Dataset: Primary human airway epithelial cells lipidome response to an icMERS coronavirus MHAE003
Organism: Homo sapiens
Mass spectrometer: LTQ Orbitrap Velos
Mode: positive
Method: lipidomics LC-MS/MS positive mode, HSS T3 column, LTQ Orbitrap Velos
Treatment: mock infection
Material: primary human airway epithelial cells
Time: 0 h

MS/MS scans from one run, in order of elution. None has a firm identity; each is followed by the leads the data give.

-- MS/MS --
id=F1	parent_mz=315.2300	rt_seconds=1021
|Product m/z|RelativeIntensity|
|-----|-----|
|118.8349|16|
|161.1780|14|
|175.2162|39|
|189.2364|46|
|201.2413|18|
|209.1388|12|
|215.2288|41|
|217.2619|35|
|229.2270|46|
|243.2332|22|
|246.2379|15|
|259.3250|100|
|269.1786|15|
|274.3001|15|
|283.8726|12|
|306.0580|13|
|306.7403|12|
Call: Best ion formula, uncertain: C21H31O2+. A better scan would help confirm this.

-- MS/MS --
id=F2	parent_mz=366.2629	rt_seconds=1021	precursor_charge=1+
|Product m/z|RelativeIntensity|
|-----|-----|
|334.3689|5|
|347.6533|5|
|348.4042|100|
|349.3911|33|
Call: Best ion formula, uncertain: C21H36NO4+. A better scan would help confirm this. Much of the strong signal is not assigned to this ion.

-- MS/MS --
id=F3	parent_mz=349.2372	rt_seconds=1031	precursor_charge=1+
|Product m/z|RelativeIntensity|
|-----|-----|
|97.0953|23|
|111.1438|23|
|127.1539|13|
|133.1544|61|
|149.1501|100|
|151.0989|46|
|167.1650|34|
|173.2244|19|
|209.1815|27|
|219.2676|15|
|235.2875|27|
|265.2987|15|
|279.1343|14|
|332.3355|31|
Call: Best ion formula, uncertain: C21H33O4+. A better scan would help confirm this. Much of the strong signal is not assigned to this ion.

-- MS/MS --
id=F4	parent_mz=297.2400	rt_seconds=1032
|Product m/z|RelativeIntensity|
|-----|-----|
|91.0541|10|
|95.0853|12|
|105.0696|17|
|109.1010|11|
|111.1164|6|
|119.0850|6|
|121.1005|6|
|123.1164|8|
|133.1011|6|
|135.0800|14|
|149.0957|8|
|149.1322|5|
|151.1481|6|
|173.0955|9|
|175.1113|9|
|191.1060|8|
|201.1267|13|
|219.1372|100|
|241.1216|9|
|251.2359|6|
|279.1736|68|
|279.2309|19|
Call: Best ion formula, uncertain: C18H33O3+.

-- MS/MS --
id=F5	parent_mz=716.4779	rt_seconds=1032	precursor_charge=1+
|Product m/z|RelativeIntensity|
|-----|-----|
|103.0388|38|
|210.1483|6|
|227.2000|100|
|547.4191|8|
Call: Tentatively CCCCCCCCCCCC(=O)OCCOCCOCCOCCOCCOCCOCCOCCOCCOCCOCC(=O)O or a related isomer (C34H66O14, [M+NH4]+).
Ranked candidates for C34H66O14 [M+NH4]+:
- CCCCCCCCCCCC(=O)OCCOCCOCCOCCOCCOCCOCCOCCOCCOCCOCC(=O)O 61%
- not listed 39%
Peaks:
- m/z 547.4191 C30H59O8+
- m/z 227.2000 C14H27O2+
- m/z 210.1483 C12H20NO2+
- m/z 103.0388 C4H7O3+

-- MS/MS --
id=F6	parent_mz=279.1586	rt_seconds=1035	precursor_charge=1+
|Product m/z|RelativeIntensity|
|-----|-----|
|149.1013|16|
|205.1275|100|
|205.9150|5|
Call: Best ion formula, uncertain: C16H23O4+. Much of the strong signal is not assigned to this ion.

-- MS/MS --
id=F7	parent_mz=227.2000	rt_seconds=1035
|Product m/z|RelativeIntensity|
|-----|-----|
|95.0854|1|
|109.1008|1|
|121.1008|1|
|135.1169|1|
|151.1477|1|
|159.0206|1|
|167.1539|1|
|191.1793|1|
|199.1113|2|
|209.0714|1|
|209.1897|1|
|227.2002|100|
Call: Likely formula C14H26O2 ([M+H]+, ion C14H27O2+).
Peaks:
- m/z 227.2002 C14H27O2+ precursor
- m/z 209.1897 C14H25O+ loss of H2O
- m/z 191.1793 C14H23+ loss of 2 H2O
- m/z 151.1477 C11H19+ loss of C3H8O2
- m/z 121.1008 C9H13+
- m/z 109.1008 C8H13+
- m/z 95.0854 C7H11+

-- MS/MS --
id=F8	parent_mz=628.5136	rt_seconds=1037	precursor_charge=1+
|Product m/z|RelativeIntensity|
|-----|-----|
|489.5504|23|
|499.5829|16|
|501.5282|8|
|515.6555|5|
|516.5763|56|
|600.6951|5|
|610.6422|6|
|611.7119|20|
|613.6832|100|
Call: Likely inorganic or metal-containing ion.
